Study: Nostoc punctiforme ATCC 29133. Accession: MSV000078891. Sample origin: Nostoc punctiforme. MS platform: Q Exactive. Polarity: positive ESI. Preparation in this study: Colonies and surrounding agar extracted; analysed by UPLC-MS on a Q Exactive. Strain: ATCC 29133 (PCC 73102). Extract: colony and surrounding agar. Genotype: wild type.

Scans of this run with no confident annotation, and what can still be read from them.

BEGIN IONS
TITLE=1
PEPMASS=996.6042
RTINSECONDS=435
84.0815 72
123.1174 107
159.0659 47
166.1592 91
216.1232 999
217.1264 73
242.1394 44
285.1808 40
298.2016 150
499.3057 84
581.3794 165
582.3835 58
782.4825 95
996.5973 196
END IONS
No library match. No formula scored well. By mass alone: 166.1592 C11H20N+, 123.1174 C9H15+, 84.0815 C5H10N+.

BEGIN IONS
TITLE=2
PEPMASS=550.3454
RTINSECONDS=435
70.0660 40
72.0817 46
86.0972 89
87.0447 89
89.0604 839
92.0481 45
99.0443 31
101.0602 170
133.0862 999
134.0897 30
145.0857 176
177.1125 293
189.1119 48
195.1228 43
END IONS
Tentatively OCCOCCOCCOCC(COCCOCCO)(COCCOCCO)COCCOCCO or a related isomer (C23H48O13, [M+NH4]+). (p = 0.51).
Peak formulas, by exact mass: m/z 195.1228 C8H19O5+; m/z 177.1125 C8H17O4+; m/z 145.0857 C7H13O3+; m/z 133.0862 C6H13O3+; m/z 101.0602 C5H9O2+; m/z 89.0604 C4H9O2+; m/z 87.0447 C4H7O2+

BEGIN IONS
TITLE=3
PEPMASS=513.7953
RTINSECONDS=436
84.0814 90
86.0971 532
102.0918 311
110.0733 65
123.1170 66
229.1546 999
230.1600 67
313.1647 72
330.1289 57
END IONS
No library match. No formula scored well. By mass alone: 123.1170 C9H15+, 102.0918 C5H12NO+, 86.0971 C5H12N+, 84.0814 C5H10N+.

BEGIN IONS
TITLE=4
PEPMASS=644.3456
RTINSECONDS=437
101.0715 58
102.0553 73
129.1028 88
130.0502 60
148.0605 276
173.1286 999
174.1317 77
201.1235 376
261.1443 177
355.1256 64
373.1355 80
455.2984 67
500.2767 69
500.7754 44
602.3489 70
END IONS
Ion formula probably C36H46N5O6+. (p = 0.59).
Peak formulas, by exact mass: m/z 500.2767 C27H38N3O6+; m/z 455.2984 C32H39O2+; m/z 201.1235 C9H17N2O3+; m/z 173.1286 C8H17N2O2+; m/z 148.0605 C5H10NO4+; m/z 130.0502 C5H8NO3+; m/z 129.1028 C6H13N2O+; m/z 102.0553 C4H8NO2+; m/z 101.0715 C4H9N2O+

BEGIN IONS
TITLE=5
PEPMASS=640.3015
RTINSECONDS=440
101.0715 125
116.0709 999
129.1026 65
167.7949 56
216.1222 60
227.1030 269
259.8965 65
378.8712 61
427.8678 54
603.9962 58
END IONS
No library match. No formula scored well. By mass alone: 116.0709 C5H10NO2+, 101.0715 C4H9N2O+.

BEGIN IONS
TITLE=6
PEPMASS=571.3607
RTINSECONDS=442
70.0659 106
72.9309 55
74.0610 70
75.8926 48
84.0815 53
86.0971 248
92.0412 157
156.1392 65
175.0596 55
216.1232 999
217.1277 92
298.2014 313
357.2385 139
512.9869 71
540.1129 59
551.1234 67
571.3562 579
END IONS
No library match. No formula scored well. By mass alone: 156.1392 C9H18NO+, 86.0971 C5H12N+, 84.0815 C5H10N+, 74.0610 C3H8NO+, 70.0659 C4H8N+.

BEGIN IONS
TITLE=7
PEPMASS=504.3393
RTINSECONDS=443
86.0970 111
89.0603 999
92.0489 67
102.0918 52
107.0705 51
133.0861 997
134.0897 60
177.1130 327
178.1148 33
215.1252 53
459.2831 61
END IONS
[M+NH4]+ of C22H46O11; best candidate, uncertain: CCOCCOCCOCCOCCOCCOCCOCCOCCOCCOCCO. Class: Organooxygen compounds. (p = 0.61).
Chance of each structure for C22H46O11 [M+NH4]+: CCOCCOCCOCCOCCOCCOCCOCCOCCOCCOCCO, p=0.61; OCCOCCOCCOCCOCCCCOCCOCCOCCOCCOCCO, p=0.03; none of these, p=0.36
Peak formulas, by exact mass: m/z 459.2831 C20H43O11+ (loss of C2H7N); m/z 177.1130 C8H17O4+; m/z 133.0861 C6H13O3+; m/z 107.0705 C4H11O3+; m/z 89.0603 C4H9O2+

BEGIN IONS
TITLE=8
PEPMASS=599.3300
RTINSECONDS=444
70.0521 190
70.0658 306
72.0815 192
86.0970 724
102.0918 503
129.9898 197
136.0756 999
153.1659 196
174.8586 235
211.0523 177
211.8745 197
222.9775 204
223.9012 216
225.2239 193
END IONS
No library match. No formula scored well. By mass alone: 102.0918 C5H12NO+, 86.0970 C5H12N+, 72.0815 C4H10N+, 70.0658 C4H8N+.
